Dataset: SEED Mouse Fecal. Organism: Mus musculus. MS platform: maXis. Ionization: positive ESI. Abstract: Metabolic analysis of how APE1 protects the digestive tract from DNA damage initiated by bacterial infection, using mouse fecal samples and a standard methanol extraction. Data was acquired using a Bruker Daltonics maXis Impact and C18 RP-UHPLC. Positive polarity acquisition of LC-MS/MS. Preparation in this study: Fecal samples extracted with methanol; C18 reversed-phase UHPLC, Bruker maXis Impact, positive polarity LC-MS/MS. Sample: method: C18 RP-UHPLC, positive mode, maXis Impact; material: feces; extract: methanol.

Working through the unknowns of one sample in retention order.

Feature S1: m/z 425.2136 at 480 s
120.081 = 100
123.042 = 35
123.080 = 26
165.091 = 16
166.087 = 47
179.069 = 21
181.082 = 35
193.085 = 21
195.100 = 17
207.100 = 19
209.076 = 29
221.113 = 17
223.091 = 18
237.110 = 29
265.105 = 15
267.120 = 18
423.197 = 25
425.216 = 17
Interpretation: No formula scored well. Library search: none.

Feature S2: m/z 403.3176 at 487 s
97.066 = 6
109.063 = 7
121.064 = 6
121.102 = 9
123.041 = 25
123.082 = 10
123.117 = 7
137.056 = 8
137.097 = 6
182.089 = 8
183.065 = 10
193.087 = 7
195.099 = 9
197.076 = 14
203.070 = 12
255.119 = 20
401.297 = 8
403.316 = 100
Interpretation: Fragments with one fitting formula: 123.082 C8H11O+, 121.102 C9H13+. No formula scored well. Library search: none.

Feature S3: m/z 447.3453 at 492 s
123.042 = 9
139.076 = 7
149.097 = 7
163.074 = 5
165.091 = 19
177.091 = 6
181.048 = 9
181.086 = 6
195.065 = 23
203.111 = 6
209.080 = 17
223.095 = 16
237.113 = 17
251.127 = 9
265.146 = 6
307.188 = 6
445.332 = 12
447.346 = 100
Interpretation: Ion formula probably C26H48NaO4+. A better scan would help confirm this. (p = 0.83).
Structure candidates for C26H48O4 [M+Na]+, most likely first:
- DINCH, CC(C)CCCCCCOC(=O)C1CCCCC1C(=O)OCCCCCCC(C)C: 0.17
- not listed: 0.83
Peak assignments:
- 447.346 precursor
- 307.188 C16H28NaO4+
- 251.127 C12H20NaO4+
- 223.095 C10H16NaO4+
- 209.080 C9H14NaO4+
- 181.086 C10H13O3+
- 181.048 C7H10NaO4+
- 165.091 C10H13O2+
- 163.074 C8H12NaO2+
- 149.097 C10H13O+
- 139.076 C8H11O2+
- 123.042 C5H8NaO2+

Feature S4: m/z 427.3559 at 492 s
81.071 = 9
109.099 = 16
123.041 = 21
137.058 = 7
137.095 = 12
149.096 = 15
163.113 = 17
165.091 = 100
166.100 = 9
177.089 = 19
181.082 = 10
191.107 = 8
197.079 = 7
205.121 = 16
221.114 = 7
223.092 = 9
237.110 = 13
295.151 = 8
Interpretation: Ion formula probably C29H47O2+. (p = 0.63).
Structure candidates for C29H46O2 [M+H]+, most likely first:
- CC(C)=CCCC(C)=CCCC(C)CCCC1(C)CCc2c(C)c(O)c(C)c(C)c2O1: 0.06
- CC(C)=CCCC(C)CCCC(C)=CCCC1(C)CCc2c(C)c(O)c(C)c(C)c2O1 (in silico): 0.04
- not listed: 0.90
Peak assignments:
- 191.107 C12H15O2+
- 165.091 C10H13O2+
- 163.113 C11H15O+
- 149.096 C10H13O+
- 81.071 C6H9+

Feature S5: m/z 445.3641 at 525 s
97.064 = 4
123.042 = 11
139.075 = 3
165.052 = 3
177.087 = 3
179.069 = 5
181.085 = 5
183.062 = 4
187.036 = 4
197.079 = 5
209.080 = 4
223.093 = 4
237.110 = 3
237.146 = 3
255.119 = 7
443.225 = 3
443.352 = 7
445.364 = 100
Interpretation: No formula scored well. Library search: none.

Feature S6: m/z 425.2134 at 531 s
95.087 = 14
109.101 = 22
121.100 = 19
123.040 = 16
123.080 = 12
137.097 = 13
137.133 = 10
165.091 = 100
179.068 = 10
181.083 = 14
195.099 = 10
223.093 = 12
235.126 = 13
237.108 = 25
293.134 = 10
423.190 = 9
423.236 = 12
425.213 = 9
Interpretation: Ion formula probably C20H34NaO8+. This spectrum alone may not be enough to confirm it. (p = 0.53).
Peak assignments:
- 425.213 precursor
- 195.099 C9H16NaO3+
- 179.068 C8H12NaO3+
- 165.091 C10H13O2+
- 137.133 C10H17+
- 137.097 C9H13O+
- 123.080 C6H12NaO+
- 95.087 C7H11+

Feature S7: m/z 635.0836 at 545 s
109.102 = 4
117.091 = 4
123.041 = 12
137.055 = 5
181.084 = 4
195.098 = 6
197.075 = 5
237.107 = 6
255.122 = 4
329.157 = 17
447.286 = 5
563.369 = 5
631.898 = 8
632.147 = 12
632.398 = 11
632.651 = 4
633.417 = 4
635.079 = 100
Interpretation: Fragments with one fitting formula: 109.102 C8H13+. No formula scored well. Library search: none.

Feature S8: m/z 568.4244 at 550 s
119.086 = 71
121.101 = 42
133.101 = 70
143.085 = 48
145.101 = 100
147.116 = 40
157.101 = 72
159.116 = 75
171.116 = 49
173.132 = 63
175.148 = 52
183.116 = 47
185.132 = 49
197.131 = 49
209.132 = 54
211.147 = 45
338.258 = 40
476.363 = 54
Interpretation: No formula scored well. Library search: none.

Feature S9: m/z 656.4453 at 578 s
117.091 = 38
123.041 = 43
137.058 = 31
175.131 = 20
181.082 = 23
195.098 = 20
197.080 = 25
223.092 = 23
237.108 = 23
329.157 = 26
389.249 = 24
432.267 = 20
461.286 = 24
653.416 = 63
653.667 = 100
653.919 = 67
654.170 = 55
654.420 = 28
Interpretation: No formula scored well. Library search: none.

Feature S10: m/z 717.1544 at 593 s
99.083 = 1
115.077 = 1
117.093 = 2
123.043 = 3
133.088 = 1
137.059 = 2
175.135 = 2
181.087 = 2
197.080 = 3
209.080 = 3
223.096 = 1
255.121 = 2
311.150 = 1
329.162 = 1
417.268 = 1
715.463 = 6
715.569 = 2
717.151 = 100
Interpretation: Fragments with one fitting formula: 117.093 C6H13O2+, 115.077 C6H11O2+. No formula scored well. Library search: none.

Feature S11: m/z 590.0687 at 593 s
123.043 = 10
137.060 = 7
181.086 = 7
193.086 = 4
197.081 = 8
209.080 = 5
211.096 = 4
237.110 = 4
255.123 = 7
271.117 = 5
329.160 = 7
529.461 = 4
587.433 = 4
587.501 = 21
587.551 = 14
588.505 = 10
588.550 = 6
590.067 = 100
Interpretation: Reads as inorganic or metal-containing ion. A better scan would help confirm this. (p = 0.66)

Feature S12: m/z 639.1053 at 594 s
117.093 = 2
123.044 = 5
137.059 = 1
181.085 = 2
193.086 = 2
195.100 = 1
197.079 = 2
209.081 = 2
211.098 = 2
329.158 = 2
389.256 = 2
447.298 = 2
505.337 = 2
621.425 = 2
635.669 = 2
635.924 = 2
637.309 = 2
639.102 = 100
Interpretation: Fragments with one fitting formula: 117.093 C6H13O2+. No formula scored well. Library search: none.

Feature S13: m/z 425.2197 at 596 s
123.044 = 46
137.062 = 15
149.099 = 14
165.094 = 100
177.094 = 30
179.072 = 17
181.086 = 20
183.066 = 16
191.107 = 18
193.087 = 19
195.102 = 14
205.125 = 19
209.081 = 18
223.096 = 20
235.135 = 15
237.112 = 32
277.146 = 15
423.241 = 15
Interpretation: No formula scored well. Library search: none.

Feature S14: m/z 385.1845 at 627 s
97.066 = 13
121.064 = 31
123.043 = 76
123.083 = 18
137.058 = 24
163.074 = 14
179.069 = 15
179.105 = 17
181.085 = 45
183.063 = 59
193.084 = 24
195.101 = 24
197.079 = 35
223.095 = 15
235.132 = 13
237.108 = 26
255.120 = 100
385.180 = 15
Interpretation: Ion formula probably C17H30NaO8+. (p = 0.60).
Peak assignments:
- 255.120 C11H20NaO5+
- 235.132 C12H20NaO3+
- 223.095 C10H16NaO4+
- 197.079 C8H14NaO4+
- 195.101 C9H16NaO3+
- 193.084 C9H14NaO3+
- 183.063 C7H12NaO4+
- 181.085 C8H14NaO3+
- 179.105 C9H16NaO2+
- 179.069 C8H12NaO3+
- 163.074 C8H12NaO2+
- 137.058 C6H10NaO2+
- 123.043 C5H8NaO2+
- 121.064 C6H10NaO+
- 97.066 C6H9O+

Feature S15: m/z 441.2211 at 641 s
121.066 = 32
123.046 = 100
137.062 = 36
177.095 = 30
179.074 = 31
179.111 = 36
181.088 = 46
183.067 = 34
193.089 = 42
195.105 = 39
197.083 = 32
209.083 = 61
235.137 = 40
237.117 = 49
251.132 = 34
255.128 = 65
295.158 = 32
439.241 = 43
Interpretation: Fragments with one fitting formula: 123.046 C7H7O2+. Formula candidates: C25H33N2O3S+ (score 0.11, explains 90%). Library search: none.

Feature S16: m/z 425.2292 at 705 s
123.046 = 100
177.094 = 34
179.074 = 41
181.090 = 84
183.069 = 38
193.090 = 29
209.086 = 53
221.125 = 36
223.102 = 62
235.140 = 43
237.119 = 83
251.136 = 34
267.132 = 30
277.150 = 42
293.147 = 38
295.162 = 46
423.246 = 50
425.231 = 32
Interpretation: Fragments with one fitting formula: 123.046 C7H7O2+. No formula scored well. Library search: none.

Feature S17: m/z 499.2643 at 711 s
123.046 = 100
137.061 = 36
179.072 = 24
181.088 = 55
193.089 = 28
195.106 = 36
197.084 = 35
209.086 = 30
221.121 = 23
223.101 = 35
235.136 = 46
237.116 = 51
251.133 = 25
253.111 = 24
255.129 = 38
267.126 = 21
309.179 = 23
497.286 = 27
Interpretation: Fragments with one fitting formula: 123.046 C7H7O2+. No formula scored well. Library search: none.

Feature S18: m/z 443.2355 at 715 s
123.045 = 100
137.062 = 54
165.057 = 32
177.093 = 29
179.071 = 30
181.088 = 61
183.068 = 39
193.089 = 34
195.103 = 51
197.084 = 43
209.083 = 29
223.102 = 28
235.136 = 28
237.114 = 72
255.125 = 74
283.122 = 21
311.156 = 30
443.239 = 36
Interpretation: Formula candidates: C28H31N2O3+ (score 0.10, explains 100%). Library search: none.

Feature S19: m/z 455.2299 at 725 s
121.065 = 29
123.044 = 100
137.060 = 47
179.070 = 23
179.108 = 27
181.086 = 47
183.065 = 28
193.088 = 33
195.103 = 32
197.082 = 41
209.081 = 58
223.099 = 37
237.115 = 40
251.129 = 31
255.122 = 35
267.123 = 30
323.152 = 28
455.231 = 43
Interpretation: Ion formula probably C21H36NaO9+. A better scan would help confirm this. (p = 0.67).
Peak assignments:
- 455.231 precursor
- 237.115 C13H17O4+
- 223.099 C12H15O4+
- 197.082 C10H13O4+
- 195.103 C11H15O3+
- 193.088 C11H13O3+
- 183.065 C9H11O4+
- 179.108 C11H15O2+
- 137.060 C8H9O2+
- 123.044 C7H7O2+
- 121.065 C8H9O+

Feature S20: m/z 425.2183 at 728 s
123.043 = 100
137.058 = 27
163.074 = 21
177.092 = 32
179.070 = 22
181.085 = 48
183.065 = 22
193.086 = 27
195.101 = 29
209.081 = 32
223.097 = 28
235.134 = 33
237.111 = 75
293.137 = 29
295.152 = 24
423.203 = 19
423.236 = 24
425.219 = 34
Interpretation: Ion formula probably C20H34NaO8+. A better scan would help confirm this. (p = 0.71).
Peak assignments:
- 425.219 precursor
- 295.152 C14H24NaO5+
- 293.137 C14H22NaO5+
- 235.134 C14H19O3+
- 181.085 C8H14NaO3+
- 179.070 C10H11O3+
- 177.092 C11H13O2+
- 163.074 C8H12NaO2+
- 137.058 C6H10NaO2+
- 123.043 C5H8NaO2+

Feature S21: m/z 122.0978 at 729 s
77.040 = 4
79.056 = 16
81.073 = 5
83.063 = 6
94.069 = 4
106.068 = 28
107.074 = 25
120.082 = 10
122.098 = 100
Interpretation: Likely formula C8H11N ([M+H]+, ion C8H12N+).

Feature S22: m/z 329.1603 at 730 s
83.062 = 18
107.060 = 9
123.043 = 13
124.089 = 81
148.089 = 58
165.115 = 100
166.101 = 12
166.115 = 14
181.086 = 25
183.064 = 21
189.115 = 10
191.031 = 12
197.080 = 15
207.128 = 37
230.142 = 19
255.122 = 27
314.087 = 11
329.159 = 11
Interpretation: Ion formula probably C16H25O7+. This spectrum alone may not be enough to confirm it.

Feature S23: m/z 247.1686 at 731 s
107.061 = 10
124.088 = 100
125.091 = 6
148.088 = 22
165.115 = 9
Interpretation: Ion formula probably C12H19N6+. (p = 0.74).
Peak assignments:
- 165.115 C8H13N4+ (loss of C4H6N2)
- 148.088 C8H10N3+ (loss of C4H9N3)
- 124.088 C6H10N3+
- 107.061 C6H7N2+

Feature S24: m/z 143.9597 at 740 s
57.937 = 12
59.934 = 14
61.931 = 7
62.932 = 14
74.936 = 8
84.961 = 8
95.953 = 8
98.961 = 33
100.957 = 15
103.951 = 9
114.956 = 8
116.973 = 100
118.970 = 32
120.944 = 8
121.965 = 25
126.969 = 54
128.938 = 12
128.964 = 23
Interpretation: Reads as inorganic or metal-containing ion. (p = 0.80)

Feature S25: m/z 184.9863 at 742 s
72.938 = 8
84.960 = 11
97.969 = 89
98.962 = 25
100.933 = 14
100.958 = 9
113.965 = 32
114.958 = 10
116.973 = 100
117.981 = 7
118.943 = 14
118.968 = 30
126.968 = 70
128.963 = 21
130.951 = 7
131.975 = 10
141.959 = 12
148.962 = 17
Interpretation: Reads as inorganic or metal-containing ion. (p = 0.80)

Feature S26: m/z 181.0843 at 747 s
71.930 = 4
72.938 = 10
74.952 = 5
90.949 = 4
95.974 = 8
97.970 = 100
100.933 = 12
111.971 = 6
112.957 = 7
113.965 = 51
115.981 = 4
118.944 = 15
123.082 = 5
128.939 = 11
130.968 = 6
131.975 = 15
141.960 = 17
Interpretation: Reads as inorganic or metal-containing ion. (p = 0.80)

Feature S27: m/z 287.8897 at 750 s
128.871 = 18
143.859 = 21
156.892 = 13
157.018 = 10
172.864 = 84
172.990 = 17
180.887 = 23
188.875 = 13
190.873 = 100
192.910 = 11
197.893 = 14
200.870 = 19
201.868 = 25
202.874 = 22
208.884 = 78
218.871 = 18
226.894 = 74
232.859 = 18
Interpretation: Reads as inorganic or metal-containing ion. (p = 0.80)
